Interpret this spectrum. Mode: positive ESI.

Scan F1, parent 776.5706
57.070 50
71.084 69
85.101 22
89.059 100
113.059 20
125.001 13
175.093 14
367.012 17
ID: Tentatively CCCCCCCCCCCCOCCOCCOCCOCCOCCOCCOCCOCCOCCOCCOCCOCCOCCO or a related isomer (C38H78O14, [M+NH4]+). A better scan would help confirm this. (p = 0.62). Retention time: 1.6 min.
Candidates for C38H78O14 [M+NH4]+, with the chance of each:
CCCCCCCCCCCCOCCOCCOCCOCCOCCOCCOCCOCCOCCOCCOCCOCCOCCO 62%
none of these 38%
Annotated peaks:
m/z 89.059 C4H9O2+
m/z 85.101 C6H13+
m/z 57.070 C4H9+

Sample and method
Species: Tunicata
Instrument: 6545 Q-TOF LC/MS
Preparation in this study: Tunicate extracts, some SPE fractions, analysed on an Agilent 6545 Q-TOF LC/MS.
Method: Agilent 6545 Q-TOF LC/MS
Material: tunicate
Study: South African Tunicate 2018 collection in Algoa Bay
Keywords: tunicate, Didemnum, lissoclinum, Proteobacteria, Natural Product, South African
